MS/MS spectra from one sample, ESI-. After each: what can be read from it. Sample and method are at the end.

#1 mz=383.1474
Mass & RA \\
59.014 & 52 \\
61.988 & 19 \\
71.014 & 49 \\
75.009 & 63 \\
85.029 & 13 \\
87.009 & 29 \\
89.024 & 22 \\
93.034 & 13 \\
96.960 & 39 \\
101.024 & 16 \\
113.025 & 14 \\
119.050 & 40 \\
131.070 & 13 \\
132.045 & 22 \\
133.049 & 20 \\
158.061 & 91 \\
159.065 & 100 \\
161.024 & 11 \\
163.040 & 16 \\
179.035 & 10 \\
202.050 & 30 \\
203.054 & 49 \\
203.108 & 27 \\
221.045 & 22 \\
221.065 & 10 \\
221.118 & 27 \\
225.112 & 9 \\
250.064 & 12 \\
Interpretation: Low-mass fragments fit 113.025 C5H5O3-, 101.024 C4H5O3-, 89.024 C3H5O3-, 87.009 C3H3O3-, 85.029 C4H5O2-, 75.009 C2H3O3-, 71.014 C3H3O2-, 59.014 C2H3O2-. CE 27.5.

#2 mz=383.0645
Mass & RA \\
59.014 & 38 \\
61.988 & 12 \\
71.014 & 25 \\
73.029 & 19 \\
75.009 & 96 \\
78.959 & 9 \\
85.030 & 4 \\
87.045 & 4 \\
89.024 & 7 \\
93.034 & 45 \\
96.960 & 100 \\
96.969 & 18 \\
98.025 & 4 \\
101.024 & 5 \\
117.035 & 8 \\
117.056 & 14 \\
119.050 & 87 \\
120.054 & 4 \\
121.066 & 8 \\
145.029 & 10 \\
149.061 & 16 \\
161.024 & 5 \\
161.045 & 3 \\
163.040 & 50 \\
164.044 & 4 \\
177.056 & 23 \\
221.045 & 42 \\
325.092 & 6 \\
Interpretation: Low-mass fragments fit 117.056 C5H9O3-, 89.024 C3H5O3-, 75.009 C2H3O3-, 73.029 C3H5O2-, 71.014 C3H3O2-, 59.014 C2H3O2-. Ranked ion formulas (unconfirmed): C13H19O11S-, score 0.28. CE 27.5.

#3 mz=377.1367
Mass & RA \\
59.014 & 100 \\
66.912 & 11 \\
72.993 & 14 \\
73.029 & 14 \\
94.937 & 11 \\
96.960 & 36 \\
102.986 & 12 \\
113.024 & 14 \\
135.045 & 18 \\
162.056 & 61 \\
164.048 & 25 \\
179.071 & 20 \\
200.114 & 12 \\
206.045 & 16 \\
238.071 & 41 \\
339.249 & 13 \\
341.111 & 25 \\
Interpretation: Low-mass fragments fit 113.024 C5H5O3-, 73.029 C3H5O2-, 72.993 C2HO3-, 59.014 C2H3O2-. CE 27.5.

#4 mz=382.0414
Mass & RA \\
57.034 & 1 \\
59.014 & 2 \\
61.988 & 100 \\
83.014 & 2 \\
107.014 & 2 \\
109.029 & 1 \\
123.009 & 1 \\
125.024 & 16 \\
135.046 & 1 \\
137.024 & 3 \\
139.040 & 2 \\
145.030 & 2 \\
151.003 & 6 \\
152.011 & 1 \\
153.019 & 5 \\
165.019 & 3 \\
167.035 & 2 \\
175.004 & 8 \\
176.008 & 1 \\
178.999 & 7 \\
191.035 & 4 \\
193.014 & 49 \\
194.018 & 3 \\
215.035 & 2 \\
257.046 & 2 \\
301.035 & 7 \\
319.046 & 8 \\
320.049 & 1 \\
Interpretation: Ranked ion formulas (unconfirmed): C15H12NO11-, score 0.86. Under C15H12NO11-: fragments: 193.014 C9H5O5-, 191.035 C10H7O4-, 153.019 C7H5O4-, 125.024 C6H5O3-. CE 27.5.

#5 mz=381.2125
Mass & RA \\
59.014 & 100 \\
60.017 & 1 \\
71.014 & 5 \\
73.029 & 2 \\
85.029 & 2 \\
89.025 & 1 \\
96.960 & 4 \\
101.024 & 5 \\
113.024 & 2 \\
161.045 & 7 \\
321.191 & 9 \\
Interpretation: Tentative composition C17H33O9-. CE 27.5.
Peaks:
161.045 = C6H9O5-
101.024 = C4H5O3-
71.014 = C3H3O2-
59.014 = C2H3O2-

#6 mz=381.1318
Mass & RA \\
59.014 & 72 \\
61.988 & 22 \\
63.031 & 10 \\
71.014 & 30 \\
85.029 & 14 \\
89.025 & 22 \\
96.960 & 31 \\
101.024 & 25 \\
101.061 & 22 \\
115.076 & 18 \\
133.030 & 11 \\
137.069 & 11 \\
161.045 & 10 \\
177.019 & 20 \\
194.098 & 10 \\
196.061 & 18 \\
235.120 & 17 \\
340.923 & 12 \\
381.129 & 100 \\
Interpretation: Low-mass fragments fit 101.061 C5H9O2-, 101.024 C4H5O3-, 89.025 C3H5O3-, 85.029 C4H5O2-, 71.014 C3H3O2-, 59.014 C2H3O2-. CE 27.5.

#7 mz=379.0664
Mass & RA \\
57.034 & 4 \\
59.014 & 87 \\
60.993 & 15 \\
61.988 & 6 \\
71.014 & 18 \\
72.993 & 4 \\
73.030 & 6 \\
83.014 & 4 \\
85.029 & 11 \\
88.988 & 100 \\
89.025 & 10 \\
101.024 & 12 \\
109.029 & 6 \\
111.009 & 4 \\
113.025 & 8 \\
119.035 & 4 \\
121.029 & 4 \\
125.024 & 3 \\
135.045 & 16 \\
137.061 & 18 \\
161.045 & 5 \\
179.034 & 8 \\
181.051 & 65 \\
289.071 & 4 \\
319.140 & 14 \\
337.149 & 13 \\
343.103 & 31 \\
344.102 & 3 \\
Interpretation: Tentative composition C17H15O10-. CE 27.5.
Peaks:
289.071 = C15H13O6- (C2H2O4 lost)
181.051 = C9H9O4-
179.034 = C9H7O4-
161.045 = C6H9O5-
137.061 = C8H9O2-
135.045 = C8H7O2-
121.029 = C7H5O2-
119.035 = C4H7O4-
113.025 = C5H5O3-
109.029 = C6H5O2-
101.024 = C4H5O3-
89.025 = C3H5O3-
88.988 = C2HO4-
85.029 = C4H5O2-
73.030 = C3H5O2-
72.993 = C2HO3-
71.014 = C3H3O2-
60.993 = CHO3-
59.014 = C2H3O2-

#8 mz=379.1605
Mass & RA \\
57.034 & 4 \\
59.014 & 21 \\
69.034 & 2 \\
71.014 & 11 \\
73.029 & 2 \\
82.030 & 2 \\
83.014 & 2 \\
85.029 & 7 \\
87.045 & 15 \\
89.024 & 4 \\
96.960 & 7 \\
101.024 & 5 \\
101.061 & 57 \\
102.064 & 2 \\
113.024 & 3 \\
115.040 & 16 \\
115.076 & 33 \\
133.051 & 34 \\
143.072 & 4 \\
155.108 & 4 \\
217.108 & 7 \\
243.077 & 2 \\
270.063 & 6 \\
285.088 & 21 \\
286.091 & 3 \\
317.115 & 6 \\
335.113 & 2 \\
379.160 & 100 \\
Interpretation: Ion C16H27O10-, likely [M-H]- of C16H28O10; structure open. CE 27.5.
Chance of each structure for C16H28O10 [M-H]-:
C=C(C)CC1OC(CO)C(OC2OC(CO)C(O)C(O)C2O)C(O)C1O 0.05
Prenyl apiosyl-(1->6)-glucoside, CC(C)=CCOC1OC(COC2OCC(O)(CO)C2O)C(O)C(O)C1O 0.05
3-Methyl-3-butenyl apiosyl-(1->6)-glucoside, C=C(C)CCOC1OC(COC2OCC(O)(CO)C2O)C(O)C(O)C1O 0.03
something else 0.87
Peaks:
379.160 = C16H27O10- (precursor)
217.108 = C10H17O5-
155.108 = C9H15O2-
143.072 = C7H11O3-
133.051 = C5H9O4-
115.076 = C6H11O2-
115.040 = C5H7O3-
113.024 = C5H5O3-
101.061 = C5H9O2-
101.024 = C4H5O3-
89.024 = C3H5O3-
87.045 = C4H7O2-
85.029 = C4H5O2-
73.029 = C3H5O2-
71.014 = C3H3O2-
59.014 = C2H3O2-
57.034 = C3H5O-

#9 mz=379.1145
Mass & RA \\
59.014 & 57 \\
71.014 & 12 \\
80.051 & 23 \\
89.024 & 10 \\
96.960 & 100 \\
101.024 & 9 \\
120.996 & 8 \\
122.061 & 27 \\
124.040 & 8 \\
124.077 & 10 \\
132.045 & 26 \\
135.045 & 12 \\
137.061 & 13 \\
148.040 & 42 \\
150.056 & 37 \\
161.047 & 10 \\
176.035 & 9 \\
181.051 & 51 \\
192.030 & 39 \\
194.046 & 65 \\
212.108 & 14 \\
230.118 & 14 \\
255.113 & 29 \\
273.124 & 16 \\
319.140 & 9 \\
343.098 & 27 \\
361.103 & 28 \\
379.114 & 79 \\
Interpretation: Ion C17H19N2O8-, likely [M-H]- of C17H20N2O8; structure open. CE 27.5.
Peaks:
379.114 = C17H19N2O8- (precursor)
361.103 = C17H17N2O7- (H2O lost)
273.124 = C15H17N2O3-
255.113 = C15H15N2O2-
230.118 = C14H16NO2-
212.108 = C14H14NO-
194.046 = C9H8NO4-
192.030 = C9H6NO4-
181.051 = C9H9O4-
176.035 = C9H6NO3-
150.056 = C8H8NO2-
148.040 = C8H6NO2-
137.061 = C8H9O2-
135.045 = C8H7O2-
132.045 = C8H6NO-
124.077 = C7H10NO-
124.040 = C6H6NO2-
122.061 = C7H8NO-
101.024 = C4H5O3-
89.024 = C3H5O3-
80.051 = C5H6N-
71.014 = C3H3O2-
59.014 = C2H3O2-

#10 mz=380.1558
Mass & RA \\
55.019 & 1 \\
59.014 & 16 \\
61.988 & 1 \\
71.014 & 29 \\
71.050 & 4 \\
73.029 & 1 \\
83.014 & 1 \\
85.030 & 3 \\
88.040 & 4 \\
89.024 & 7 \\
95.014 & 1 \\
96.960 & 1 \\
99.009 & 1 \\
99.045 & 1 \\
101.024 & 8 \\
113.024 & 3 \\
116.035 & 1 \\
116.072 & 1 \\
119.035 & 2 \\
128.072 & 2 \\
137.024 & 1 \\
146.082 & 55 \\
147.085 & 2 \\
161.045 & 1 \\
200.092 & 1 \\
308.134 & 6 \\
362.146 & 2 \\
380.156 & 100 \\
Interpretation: [M-H]- of C15H27NO10; probably CC(C)(COC1OC(CO)C(O)C(O)C1O)C(O)C(=O)NCCC(=O)O or a near isomer. Likely class: Fatty Acyls. CE 27.5.
Chance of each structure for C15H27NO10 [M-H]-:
CC(C)(COC1OC(CO)C(O)C(O)C1O)C(O)C(=O)NCCC(=O)O 0.71
something else 0.29
Peaks:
380.156 = C15H26NO10- (precursor)
146.082 = C6H12NO3-
113.024 = C5H5O3-
101.024 = C4H5O3-
89.024 = C3H5O3-
88.040 = C3H6NO2-
85.030 = C4H5O2-
71.050 = C4H7O-
71.014 = C3H3O2-
59.014 = C2H3O2-

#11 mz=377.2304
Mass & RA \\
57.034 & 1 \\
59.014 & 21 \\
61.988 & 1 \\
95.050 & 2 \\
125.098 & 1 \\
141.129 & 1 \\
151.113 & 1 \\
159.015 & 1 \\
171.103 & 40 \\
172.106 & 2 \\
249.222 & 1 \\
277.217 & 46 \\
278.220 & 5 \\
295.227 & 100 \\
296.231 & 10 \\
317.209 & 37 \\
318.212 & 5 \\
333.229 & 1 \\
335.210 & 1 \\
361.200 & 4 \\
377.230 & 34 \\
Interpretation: Mass differences fit C2H4O2 to 317.209. Low-mass fragments fit 59.014 C2H3O2-. CE 27.5.

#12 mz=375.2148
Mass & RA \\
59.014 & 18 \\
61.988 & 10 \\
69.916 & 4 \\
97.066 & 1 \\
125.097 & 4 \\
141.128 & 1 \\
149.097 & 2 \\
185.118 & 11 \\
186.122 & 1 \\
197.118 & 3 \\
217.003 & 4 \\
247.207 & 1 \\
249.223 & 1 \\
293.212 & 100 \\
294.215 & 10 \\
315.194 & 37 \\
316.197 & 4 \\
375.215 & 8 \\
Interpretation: Mass differences fit C2H4O2 to 315.194. Low-mass fragments fit 59.014 C2H3O2-. CE 27.5.

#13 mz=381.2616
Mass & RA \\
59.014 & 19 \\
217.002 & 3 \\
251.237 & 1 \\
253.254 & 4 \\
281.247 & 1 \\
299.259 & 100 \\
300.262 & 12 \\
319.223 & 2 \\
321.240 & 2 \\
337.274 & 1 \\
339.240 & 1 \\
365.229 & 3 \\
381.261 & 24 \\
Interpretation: Low-mass fragments fit 59.014 C2H3O2-. CE 27.5.

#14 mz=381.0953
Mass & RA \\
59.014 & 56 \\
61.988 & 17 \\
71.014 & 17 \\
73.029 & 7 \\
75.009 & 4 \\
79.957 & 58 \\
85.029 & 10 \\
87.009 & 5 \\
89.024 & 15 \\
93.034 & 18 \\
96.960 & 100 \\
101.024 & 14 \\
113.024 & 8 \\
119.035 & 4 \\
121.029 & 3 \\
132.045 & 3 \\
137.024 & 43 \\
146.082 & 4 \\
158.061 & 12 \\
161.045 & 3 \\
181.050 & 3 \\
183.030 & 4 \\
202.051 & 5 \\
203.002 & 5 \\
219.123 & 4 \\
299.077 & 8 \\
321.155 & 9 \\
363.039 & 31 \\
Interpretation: Low-mass fragments fit 113.024 C5H5O3-, 101.024 C4H5O3-, 89.024 C3H5O3-, 85.029 C4H5O2-, 73.029 C3H5O2-, 71.014 C3H3O2-, 59.014 C2H3O2-. Ranked ion formulas (unconfirmed): C17H21N2O4S2-, score 0.45. CE 27.5.

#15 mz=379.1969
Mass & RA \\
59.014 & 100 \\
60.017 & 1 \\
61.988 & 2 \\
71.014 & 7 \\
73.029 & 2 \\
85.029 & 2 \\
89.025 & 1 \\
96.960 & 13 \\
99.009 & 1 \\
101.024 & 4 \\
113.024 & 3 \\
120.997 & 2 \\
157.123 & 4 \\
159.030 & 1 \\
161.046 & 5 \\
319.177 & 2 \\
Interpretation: Ion C17H31O9-, likely [M-H]- of C17H32O9; structure open. CE 27.5.
Chance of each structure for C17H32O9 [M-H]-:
CC(CCCCCCC(O)CC(=O)O)OC1OC(CO)C(O)C(O)C1O (in silico) 0.06
O=C(O)CC(O)CCCCCCCCOC1OC(CO)C(O)C(O)C1O (in silico) 0.04
something else 0.90
Peaks:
161.046 = C6H9O5-
101.024 = C4H5O3-
71.014 = C3H3O2-
59.014 = C2H3O2-

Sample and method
Organism listed for the study: Salix chienii
Instrument: Q Exactive
Dataset: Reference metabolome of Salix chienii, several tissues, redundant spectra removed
